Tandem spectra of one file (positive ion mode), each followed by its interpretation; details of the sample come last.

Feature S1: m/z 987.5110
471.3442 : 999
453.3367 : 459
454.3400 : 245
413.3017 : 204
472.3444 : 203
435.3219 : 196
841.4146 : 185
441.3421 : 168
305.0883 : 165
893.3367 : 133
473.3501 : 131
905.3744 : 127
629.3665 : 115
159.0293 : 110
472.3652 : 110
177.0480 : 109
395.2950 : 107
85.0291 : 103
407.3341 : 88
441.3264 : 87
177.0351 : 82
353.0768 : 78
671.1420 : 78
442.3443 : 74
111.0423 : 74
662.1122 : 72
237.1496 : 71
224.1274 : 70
C49H79O20+; most likely C49H78O20 as [M+H]+. No structure assigned. Estimated probability 0.75. tR 5.0 min.
Annotated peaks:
- 629.3665 C36H53O9+
- 471.3442 C30H47O4+
- 453.3367 C30H45O3+
- 435.3219 C30H43O2+
- 413.3017 C27H41O3+
- 395.2950 C27H39O2+
- 305.0883 C12H17O9+
- 237.1496 C14H21O3+
- 159.0293 C6H7O5+
- 85.0291 C4H5O2+

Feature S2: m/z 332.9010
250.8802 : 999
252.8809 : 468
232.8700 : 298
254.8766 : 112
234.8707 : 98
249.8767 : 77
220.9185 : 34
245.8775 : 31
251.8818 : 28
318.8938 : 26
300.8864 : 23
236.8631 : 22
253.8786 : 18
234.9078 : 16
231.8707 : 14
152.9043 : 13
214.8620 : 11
Reads as inorganic or metal-containing ion. Estimated probability 0.80. tR 11.7 min.

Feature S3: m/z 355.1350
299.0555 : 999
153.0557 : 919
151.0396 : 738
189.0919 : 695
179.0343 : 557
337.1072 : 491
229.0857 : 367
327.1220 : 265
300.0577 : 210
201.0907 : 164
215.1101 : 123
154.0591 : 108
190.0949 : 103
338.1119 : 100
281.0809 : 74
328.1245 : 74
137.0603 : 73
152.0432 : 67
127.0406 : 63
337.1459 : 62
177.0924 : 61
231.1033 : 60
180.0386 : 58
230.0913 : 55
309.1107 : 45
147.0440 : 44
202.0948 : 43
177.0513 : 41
Likely calcium adduct ion: CaC15H27N2O3S+. Estimated probability 0.51. tR 6.2 min.

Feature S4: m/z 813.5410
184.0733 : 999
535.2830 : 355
Reads as siloxane background ion. A better scan would help confirm this. Estimated probability 0.93. tR 10.1 min.

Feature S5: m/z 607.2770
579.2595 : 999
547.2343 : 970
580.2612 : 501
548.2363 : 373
Reads as siloxane background ion. A better scan would help confirm this. Estimated probability 0.93. tR 9.0 min.

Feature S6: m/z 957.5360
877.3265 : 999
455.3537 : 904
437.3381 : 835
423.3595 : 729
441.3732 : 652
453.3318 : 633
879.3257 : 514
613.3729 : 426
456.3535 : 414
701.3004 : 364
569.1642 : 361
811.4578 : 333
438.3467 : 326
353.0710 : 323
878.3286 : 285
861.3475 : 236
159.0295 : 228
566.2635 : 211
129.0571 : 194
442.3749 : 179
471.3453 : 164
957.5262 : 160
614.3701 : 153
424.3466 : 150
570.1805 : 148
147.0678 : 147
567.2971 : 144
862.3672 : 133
Tentative composition C49H81O18+. Estimated probability 0.57. tR 5.3 min.
Ranked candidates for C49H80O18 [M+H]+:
- COC(=O)C1OC(OC2CCC3(C)C(CCC4(C)C3CC=C3C5CC(C)(C)CC(O)C5(C)CCC34C)C2(C)CO)C(OC2OC(CO)C(O)C(O)C2OC2OC(C)C(O)C(O)C2O)C(O)C1O (0.29)
- COC(=O)C1OC(OC2CCC3(C)C(CCC4(C)C3CC=C3C5CC(C)(C)C(O)CC5(C)CCC34C)C2(C)CO)C(OC2OC(CO)C(O)C(O)C2OC2OC(C)C(O)C(O)C2O)C(O)C1O (0.03)
- other (0.68)
Annotated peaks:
- 811.4578 C46H67O12+
- 701.3004 C33H49O16+
- 613.3729 C36H53O8+
- 567.2971 C26H47O13+
- 471.3453 C30H47O4+
- 455.3537 C30H47O3+
- 453.3318 C30H45O3+
- 441.3732 C30H49O2+
- 437.3381 C30H45O2+
- 423.3595 C30H47O+
- 353.0710 C12H17O12+
- 159.0295 C6H7O5+

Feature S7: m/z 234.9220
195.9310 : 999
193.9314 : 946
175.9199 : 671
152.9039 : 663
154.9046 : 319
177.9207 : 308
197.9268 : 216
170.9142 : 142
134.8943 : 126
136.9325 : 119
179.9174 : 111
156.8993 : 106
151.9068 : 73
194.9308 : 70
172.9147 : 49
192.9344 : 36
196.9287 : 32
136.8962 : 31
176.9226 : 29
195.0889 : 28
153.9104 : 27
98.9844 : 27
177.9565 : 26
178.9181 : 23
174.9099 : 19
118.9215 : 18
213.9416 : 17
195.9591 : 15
Reads as inorganic or metal-containing ion. Estimated probability 0.80. tR 11.7 min.

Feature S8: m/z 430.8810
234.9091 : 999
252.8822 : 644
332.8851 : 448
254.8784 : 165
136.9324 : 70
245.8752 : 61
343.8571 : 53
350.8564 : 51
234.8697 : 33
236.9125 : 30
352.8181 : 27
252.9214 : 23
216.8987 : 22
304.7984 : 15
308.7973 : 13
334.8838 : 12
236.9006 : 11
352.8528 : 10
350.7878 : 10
Reads as inorganic or metal-containing ion. Estimated probability 0.80. tR 11.7 min.

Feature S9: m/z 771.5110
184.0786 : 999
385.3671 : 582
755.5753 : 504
Tentative composition C40H77NaO10P+. A better scan would help confirm this. tR 8.3 min.

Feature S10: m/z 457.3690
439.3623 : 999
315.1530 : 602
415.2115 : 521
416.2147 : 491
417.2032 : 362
Tentative composition C30H49O3+. A better scan would help confirm this. tR 9.8 min.

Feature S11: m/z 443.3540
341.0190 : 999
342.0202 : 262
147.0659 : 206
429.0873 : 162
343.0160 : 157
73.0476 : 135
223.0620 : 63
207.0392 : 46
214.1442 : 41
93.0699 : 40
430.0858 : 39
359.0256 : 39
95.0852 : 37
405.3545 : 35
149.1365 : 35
Reads as siloxane background ion. Estimated probability 0.95. tR 9.3 min.

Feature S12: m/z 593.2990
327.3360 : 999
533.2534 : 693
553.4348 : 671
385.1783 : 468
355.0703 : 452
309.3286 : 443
Reads as siloxane background ion. A better scan would help confirm this. Estimated probability 0.93. tR 10.0 min.

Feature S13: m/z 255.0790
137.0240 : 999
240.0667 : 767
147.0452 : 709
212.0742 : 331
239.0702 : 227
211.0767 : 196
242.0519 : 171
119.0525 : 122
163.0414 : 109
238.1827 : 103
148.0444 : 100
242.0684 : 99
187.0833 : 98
Likely calcium adduct ion: CaC11H16N2ONa+. Estimated probability 0.51. tR 3.8 min.

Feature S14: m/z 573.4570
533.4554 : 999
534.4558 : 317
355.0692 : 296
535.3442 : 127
Reads as siloxane background ion. A better scan would help confirm this. Estimated probability 0.93. tR 10.7 min.

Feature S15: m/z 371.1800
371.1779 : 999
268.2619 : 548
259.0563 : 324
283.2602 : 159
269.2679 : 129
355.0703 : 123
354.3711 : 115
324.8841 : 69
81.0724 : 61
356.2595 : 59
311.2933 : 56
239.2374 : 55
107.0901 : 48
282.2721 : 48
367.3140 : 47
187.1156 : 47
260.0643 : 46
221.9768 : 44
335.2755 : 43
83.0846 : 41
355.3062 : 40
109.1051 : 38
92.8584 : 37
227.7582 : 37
Reads as siloxane background ion. A better scan would help confirm this. Estimated probability 0.93. tR 8.6 min.

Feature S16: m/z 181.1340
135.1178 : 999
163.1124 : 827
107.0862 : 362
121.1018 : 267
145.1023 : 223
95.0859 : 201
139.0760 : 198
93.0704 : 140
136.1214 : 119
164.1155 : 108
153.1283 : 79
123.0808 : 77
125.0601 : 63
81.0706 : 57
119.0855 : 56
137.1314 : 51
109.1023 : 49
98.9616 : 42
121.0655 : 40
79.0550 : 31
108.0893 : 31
Tentative composition C10H17N2O+. This ion alone may not settle the call. tR 5.2 min.

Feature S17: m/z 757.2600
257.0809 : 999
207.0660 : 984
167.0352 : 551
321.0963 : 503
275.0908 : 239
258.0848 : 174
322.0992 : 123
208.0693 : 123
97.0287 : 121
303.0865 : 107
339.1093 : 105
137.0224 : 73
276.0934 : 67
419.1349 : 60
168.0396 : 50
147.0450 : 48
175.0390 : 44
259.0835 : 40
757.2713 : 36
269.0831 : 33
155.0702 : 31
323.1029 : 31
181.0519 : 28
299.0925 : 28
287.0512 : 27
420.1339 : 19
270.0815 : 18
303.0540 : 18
Tentative composition C34H45O19+. Estimated probability 0.51. tR 4.0 min.
Annotated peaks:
- 419.1349 C21H23O9+
- 339.1093 C16H19O8+
- 321.0963 C16H17O7+
- 303.0865 C16H15O6+
- 275.0908 C15H15O5+
- 257.0809 C15H13O4+
- 207.0660 C11H11O4+
- 175.0390 C10H7O3+
- 167.0352 C8H7O4+
- 147.0450 C9H7O2+
- 137.0224 C7H5O3+
- 97.0287 C5H5O2+

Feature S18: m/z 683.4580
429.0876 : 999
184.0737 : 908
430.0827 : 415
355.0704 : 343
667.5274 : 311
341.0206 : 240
Reads as siloxane background ion. Estimated probability 0.95. tR 8.4 min.

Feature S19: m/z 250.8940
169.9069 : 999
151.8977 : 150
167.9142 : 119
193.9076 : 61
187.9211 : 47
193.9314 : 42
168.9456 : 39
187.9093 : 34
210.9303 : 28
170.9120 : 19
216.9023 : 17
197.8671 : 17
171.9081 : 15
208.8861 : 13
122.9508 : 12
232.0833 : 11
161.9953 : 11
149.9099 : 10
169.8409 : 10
Reads as inorganic or metal-containing ion. Estimated probability 0.80. tR 11.8 min.

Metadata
Organism or sample type: Camellia sinensis
Material: green tea
Project: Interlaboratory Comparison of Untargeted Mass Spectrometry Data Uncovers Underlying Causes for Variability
